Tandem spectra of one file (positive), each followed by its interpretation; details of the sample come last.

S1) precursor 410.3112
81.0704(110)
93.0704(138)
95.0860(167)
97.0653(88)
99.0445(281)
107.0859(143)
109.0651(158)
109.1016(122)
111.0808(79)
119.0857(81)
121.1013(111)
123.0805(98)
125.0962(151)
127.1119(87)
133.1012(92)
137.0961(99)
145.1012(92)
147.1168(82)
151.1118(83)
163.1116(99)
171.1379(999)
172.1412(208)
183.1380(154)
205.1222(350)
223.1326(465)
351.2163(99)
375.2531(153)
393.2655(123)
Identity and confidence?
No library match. Formula candidates: C20H44NO7+ (score 0.62, explains 82%). Top candidate: [M+NH4]+ of C20H40O7. Assuming C20H44NO7+: main product ions: 223.1326 C13H19O3+, 205.1222 C13H17O2+, 183.1380 C11H19O2+, 171.1379 C10H19O2+, 163.1116 C11H15O+, 151.1118 C10H15O+, 147.1168 C11H15+, 145.1012 C11H13+, 137.0961 C9H13O+, 133.1012 C10H13+, 127.1119 C8H15O+, 121.1013 C9H13+, 119.0857 C9H11+, 111.0808 C7H11O+, 109.1016 C8H13+, 109.0651 C7H9O+, 107.0859 C8H11+, 99.0445 C5H7O2+, 97.0653 C6H9O+, 95.0860 C7H11+, 93.0704 C7H9+, 81.0704 C6H9+. Observed at 4.6 min.

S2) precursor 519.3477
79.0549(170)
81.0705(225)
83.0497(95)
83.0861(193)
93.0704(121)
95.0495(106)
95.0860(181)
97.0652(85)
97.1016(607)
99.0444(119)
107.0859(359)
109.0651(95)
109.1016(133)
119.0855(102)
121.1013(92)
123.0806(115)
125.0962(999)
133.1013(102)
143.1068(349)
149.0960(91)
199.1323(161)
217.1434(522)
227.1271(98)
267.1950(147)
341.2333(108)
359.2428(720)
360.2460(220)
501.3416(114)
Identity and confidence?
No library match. No formula scored well. By mass alone: 143.1068 C8H15O2+, 133.1013 C10H13+, 121.1013 C9H13+, 119.0855 C9H11+, 109.1016 C8H13+, 109.0651 C7H9O+, 107.0859 C8H11+, 99.0444 C5H7O2+, 97.1016 C7H13+, 97.0652 C6H9O+, 95.0860 C7H11+, 95.0495 C6H7O+, 93.0704 C7H9+, 83.0861 C6H11+, 83.0497 C5H7O+, 81.0705 C6H9+, 79.0549 C6H7+. Observed at 4.6 min.

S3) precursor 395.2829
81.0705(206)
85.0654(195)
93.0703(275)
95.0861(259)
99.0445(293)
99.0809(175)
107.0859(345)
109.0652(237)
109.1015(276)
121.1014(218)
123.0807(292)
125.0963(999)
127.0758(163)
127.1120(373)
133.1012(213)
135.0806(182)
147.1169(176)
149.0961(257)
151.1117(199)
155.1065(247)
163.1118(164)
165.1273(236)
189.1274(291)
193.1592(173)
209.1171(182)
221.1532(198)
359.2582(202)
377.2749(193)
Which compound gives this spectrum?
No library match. Formula candidates: C20H43O5S+ (score 0.55, explains 91%). Top candidate: [M+H]+ of C20H42O5S. Assuming C20H43O5S+: assigned ions: 193.1592 C13H21O+, 189.1274 C13H17O+, 165.1273 C11H17O+, 163.1118 C11H15O+, 155.1065 C9H15O2+, 151.1117 C10H15O+, 149.0961 C10H13O+, 147.1169 C11H15+, 135.0806 C9H11O+, 133.1012 C10H13+, 127.1120 C8H15O+, 127.0758 C7H11O2+, 121.1014 C9H13+, 109.1015 C8H13+, 109.0652 C7H9O+, 107.0859 C8H11+, 99.0809 C6H11O+, 99.0445 C5H7O2+, 95.0861 C7H11+, 93.0703 C7H9+, 85.0654 C5H9O+, 81.0705 C6H9+. Observed at 4.6 min.

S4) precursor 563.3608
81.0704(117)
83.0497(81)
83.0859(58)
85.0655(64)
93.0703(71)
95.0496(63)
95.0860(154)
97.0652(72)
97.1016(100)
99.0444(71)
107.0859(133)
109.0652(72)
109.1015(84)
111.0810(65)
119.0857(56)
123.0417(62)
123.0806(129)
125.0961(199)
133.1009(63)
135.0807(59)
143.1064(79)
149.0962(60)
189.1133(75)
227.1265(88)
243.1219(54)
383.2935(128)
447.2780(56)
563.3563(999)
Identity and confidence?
Ion formula probably C32H51O8+. A better scan would help confirm this. Observed at 4.6 min.
Fragment ions: 81.0704 C6H9+ | 83.0497 C5H7O+ | 83.0859 C6H11+ | 85.0655 C5H9O+ | 93.0703 C7H9+ | 95.0496 C6H7O+ | 95.0860 C7H11+ | 97.0652 C6H9O+ | 97.1016 C7H13+ | 99.0444 C5H7O2+ | 107.0859 C8H11+ | 109.0652 C7H9O+ | 109.1015 C8H13+ | 111.0810 C7H11O+ | 119.0857 C9H11+ | 133.1009 C10H13+ | 135.0807 C9H11O+ | 143.1064 C8H15O2+ | 149.0962 C10H13O+ | 189.1133 C9H17O4+ | 243.1219 C12H19O5+ | 383.2935 C26H39O2+ | 563.3563 precursor

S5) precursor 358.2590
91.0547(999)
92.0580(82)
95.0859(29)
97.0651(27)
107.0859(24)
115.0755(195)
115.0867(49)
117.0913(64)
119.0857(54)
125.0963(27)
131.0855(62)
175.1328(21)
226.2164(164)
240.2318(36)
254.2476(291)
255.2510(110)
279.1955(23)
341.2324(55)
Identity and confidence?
Ion formula probably C19H36NO5+. This ion alone may not settle the call. Observed at 4.6 min.
Fragment ions: 91.0547 C7H7+ | 115.0755 C6H11O2+ | 117.0913 C6H13O2+ | 119.0857 C9H11+ | 131.0855 C10H11+ | 226.2164 C14H28NO+ | 254.2476 C16H32NO+ | 341.2324 C19H33O5+ loss of NH3

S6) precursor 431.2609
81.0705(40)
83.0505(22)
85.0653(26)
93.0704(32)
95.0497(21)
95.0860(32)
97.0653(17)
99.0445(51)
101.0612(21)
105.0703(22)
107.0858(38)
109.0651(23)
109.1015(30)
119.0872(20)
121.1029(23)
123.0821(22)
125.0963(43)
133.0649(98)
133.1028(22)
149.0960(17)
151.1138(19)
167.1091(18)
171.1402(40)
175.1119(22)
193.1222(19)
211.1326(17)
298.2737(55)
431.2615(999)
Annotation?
Ion formula probably C20H40NaO8+. This ion alone may not settle the call. Observed at 4.6 min.
Fragment ions: 81.0705 C6H9+ | 85.0653 C5H9O+ | 93.0704 C7H9+ | 95.0497 C6H7O+ | 95.0860 C7H11+ | 97.0653 C6H9O+ | 99.0445 C5H7O2+ | 105.0703 C8H9+ | 107.0858 C8H11+ | 109.0651 C7H9O+ | 109.1015 C8H13+ | 133.0649 C9H9O+ | 149.0960 C10H13O+ | 175.1119 C12H15O+ | 193.1222 C12H17O2+ | 211.1326 C12H19O3+ | 431.2615 precursor

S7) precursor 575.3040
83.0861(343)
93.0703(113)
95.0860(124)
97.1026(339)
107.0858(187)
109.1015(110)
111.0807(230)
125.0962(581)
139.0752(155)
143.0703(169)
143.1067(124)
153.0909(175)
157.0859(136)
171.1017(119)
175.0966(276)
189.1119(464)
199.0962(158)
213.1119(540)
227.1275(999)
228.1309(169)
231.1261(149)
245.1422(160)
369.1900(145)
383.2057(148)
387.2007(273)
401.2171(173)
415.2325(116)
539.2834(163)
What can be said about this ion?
Ion formula probably C28H47O12+. Observed at 4.6 min.
Fragment ions: 83.0861 C6H11+ | 93.0703 C7H9+ | 95.0860 C7H11+ | 107.0858 C8H11+ | 109.1015 C8H13+ | 111.0807 C7H11O+ | 139.0752 C8H11O2+ | 143.0703 C7H11O3+ | 143.1067 C8H15O2+ | 153.0909 C9H13O2+ | 157.0859 C8H13O3+ | 171.1017 C9H15O3+ | 175.0966 C8H15O4+ | 189.1119 C9H17O4+ | 199.0962 C10H15O4+ | 213.1119 C11H17O4+ | 227.1275 C12H19O4+ | 369.1900 C19H29O7+ | 383.2057 C20H31O7+ | 387.2007 C19H31O8+ | 401.2171 C20H33O8+ | 415.2325 C21H35O8+ | 539.2834 C28H43O10+ loss of 2 H2O

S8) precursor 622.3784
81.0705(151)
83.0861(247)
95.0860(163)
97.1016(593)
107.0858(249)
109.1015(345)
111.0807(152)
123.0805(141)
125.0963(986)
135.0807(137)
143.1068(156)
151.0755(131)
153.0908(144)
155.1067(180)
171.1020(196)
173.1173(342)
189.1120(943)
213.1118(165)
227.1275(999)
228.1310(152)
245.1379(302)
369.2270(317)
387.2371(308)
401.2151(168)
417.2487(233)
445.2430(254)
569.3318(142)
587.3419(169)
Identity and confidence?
Ion C30H56NO12+, likely [M+NH4]+ of C30H52O12; structure open. A better scan would help confirm this. Observed at 4.6 min.
Fragment ions: 81.0705 C6H9+ | 83.0861 C6H11+ | 95.0860 C7H11+ | 97.1016 C7H13+ | 107.0858 C8H11+ | 109.1015 C8H13+ | 111.0807 C7H11O+ | 135.0807 C9H11O+ | 143.1068 C8H15O2+ | 151.0755 C9H11O2+ | 153.0908 C9H13O2+ | 155.1067 C9H15O2+ | 171.1020 C9H15O3+ | 173.1173 C9H17O3+ | 189.1120 C9H17O4+ | 213.1118 C11H17O4+ | 227.1275 C12H19O4+ | 245.1379 C12H21O5+ | 369.2270 C20H33O6+ | 387.2371 C20H35O7+ | 417.2487 C21H37O8+ | 445.2430 C22H37O9+ | 569.3318 C30H49O10+ loss of 2 H2O + NH3 | 587.3419 C30H51O11+ loss of H2O + NH3

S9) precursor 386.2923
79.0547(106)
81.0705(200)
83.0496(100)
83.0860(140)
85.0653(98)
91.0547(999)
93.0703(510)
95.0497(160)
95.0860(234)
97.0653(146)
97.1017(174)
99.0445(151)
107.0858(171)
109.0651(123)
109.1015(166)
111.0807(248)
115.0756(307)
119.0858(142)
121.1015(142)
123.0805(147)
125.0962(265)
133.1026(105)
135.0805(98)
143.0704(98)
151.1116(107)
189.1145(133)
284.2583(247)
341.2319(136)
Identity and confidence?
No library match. No formula scored well. By mass alone: 143.0704 C7H11O3+, 135.0805 C9H11O+, 121.1015 C9H13+, 119.0858 C9H11+, 115.0756 C6H11O2+, 111.0807 C7H11O+, 109.1015 C8H13+, 109.0651 C7H9O+, 107.0858 C8H11+, 99.0445 C5H7O2+, 97.1017 C7H13+, 97.0653 C6H9O+, 95.0860 C7H11+, 95.0497 C6H7O+, 93.0703 C7H9+, 91.0547 C7H7+, 85.0653 C5H9O+, 83.0860 C6H11+, 83.0496 C5H7O+, 81.0705 C6H9+, 79.0547 C6H7+. Observed at 4.6 min.

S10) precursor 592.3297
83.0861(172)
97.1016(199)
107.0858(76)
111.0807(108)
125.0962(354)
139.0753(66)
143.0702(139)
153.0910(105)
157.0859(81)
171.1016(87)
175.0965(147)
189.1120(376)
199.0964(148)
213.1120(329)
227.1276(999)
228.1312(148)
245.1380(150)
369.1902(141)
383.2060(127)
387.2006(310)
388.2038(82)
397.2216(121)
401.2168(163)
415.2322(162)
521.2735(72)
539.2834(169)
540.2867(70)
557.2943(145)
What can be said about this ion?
Ion formula probably C28H50NO12+. Observed at 4.6 min.
Fragment ions: 83.0861 C6H11+ | 97.1016 C7H13+ | 107.0858 C8H11+ | 111.0807 C7H11O+ | 139.0753 C8H11O2+ | 143.0702 C7H11O3+ | 153.0910 C9H13O2+ | 157.0859 C8H13O3+ | 171.1016 C9H15O3+ | 175.0965 C8H15O4+ | 189.1120 C9H17O4+ | 199.0964 C10H15O4+ | 213.1120 C11H17O4+ | 227.1276 C12H19O4+ | 245.1380 C12H21O5+ | 369.1902 C19H29O7+ | 383.2060 C20H31O7+ | 387.2006 C19H31O8+ | 397.2216 C21H33O7+ | 401.2168 C20H33O8+ | 415.2322 C21H35O8+ | 521.2735 C28H41O9+ loss of H9NO3 | 539.2834 C28H43O10+ loss of 2 H2O + NH3 | 557.2943 C28H45O11+ loss of H2O + NH3

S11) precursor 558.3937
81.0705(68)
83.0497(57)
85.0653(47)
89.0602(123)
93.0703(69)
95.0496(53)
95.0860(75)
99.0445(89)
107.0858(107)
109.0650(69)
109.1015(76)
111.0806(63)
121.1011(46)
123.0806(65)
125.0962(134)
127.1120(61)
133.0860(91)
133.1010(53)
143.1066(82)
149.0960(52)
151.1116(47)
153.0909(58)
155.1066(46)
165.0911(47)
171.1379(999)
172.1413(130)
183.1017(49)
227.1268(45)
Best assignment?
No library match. Formula candidates: C37H52NO3+ (score 0.65, explains 94%). Assuming C37H52NO3+: fragments: 183.1017 C10H15O3+, 171.1379 C10H19O2+, 165.0911 C10H13O2+, 155.1066 C9H15O2+, 153.0909 C9H13O2+, 151.1116 C10H15O+, 149.0960 C10H13O+, 143.1066 C8H15O2+, 133.1010 C10H13+, 127.1120 C8H15O+, 121.1011 C9H13+, 111.0806 C7H11O+, 109.1015 C8H13+, 109.0650 C7H9O+, 107.0858 C8H11+, 99.0445 C5H7O2+, 95.0860 C7H11+, 95.0496 C6H7O+, 93.0703 C7H9+, 85.0653 C5H9O+, 83.0497 C5H7O+, 81.0705 C6H9+. Observed at 4.6 min.

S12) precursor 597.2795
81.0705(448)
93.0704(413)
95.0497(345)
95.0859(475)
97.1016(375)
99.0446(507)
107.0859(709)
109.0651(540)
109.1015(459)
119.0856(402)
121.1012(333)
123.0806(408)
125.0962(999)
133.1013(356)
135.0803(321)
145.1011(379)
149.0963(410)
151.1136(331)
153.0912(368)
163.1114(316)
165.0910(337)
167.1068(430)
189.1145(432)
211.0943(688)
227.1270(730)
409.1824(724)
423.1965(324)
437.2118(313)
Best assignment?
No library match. No formula scored well. By mass alone: 149.0963 C10H13O+, 145.1011 C11H13+, 133.1013 C10H13+, 121.1012 C9H13+, 119.0856 C9H11+, 109.1015 C8H13+, 109.0651 C7H9O+, 107.0859 C8H11+, 99.0446 C5H7O2+, 97.1016 C7H13+, 95.0859 C7H11+, 95.0497 C6H7O+, 93.0704 C7H9+, 81.0705 C6H9+. Observed at 4.6 min.

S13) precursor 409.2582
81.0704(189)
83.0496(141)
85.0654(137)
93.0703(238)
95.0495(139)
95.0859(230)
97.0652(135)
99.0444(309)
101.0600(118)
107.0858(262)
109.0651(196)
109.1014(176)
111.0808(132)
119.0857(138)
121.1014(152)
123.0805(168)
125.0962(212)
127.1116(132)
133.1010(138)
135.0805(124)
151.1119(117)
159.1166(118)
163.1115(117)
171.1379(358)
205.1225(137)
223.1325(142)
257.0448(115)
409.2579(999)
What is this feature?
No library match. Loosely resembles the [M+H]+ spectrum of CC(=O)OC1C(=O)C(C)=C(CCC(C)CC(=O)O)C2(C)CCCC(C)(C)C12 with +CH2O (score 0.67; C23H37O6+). Formula candidates: C23H37O6+ (score 0.87, explains 100%). Assuming C23H37O6+: peaks explained: 223.1325 C13H19O3+, 205.1225 C13H17O2+, 171.1379 C10H19O2+, 163.1115 C11H15O+, 159.1166 C12H15+, 151.1119 C10H15O+, 135.0805 C9H11O+, 133.1010 C10H13+, 127.1116 C8H15O+, 121.1014 C9H13+, 119.0857 C9H11+, 111.0808 C7H11O+, 109.1014 C8H13+, 109.0651 C7H9O+, 107.0858 C8H11+, 101.0600 C5H9O2+, 99.0444 C5H7O2+, 97.0652 C6H9O+, 95.0859 C7H11+, 95.0495 C6H7O+, 93.0703 C7H9+, 85.0654 C5H9O+, 83.0496 C5H7O+, 81.0704 C6H9+. Observed at 4.6 min.

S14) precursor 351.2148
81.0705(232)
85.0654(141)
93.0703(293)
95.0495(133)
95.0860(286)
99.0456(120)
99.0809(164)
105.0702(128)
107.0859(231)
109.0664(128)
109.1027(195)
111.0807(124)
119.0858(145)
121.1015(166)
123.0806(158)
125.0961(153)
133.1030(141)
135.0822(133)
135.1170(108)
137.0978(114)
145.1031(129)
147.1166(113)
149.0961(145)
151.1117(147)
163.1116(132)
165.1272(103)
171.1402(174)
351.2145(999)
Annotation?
Ion formula probably C18H32NaO5+. Observed at 4.6 min.
Fragment ions: 81.0705 C6H9+ | 85.0654 C5H9O+ | 93.0703 C7H9+ | 95.0495 C6H7O+ | 95.0860 C7H11+ | 99.0809 C6H11O+ | 105.0702 C8H9+ | 107.0859 C8H11+ | 111.0807 C7H11O+ | 119.0858 C9H11+ | 121.1015 C9H13+ | 135.1170 C10H15+ | 147.1166 C11H15+ | 149.0961 C10H13O+ | 151.1117 C10H15O+ | 163.1116 C11H15O+ | 165.1272 C11H17O+ | 351.2145 precursor

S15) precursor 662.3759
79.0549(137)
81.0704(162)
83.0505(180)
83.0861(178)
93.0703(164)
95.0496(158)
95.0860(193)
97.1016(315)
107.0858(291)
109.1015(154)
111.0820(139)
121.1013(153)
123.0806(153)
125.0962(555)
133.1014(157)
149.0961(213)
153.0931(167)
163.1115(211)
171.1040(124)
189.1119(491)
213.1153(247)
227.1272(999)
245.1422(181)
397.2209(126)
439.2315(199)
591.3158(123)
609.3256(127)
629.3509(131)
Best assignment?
Ion formula probably C32H56NO13+. A better scan would help confirm this. Observed at 4.6 min.
Fragment ions: 79.0549 C6H7+ | 81.0704 C6H9+ | 83.0861 C6H11+ | 93.0703 C7H9+ | 95.0496 C6H7O+ | 95.0860 C7H11+ | 97.1016 C7H13+ | 107.0858 C8H11+ | 109.1015 C8H13+ | 121.1013 C9H13+ | 133.1014 C10H13+ | 149.0961 C10H13O+ | 163.1115 C11H15O+ | 171.1040 C12H13N+• | 189.1119 C9H17O4+ | 213.1153 C14H15NO+• | 227.1272 C12H19O4+ | 245.1422 C15H19NO2+• | 397.2209 C21H33O7+ | 439.2315 C23H35O8+ | 591.3158 C32H47O10+ loss of H9NO3 | 609.3256 C32H49O11+ loss of 2 H2O + NH3

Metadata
Listed for the study as a whole: Homo sapiens, environmental samples
MS platform: Orbitrap (Q-Exactive)
Study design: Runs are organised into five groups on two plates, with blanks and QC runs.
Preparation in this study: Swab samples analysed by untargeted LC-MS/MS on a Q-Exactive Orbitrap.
Material: swab
MassIVE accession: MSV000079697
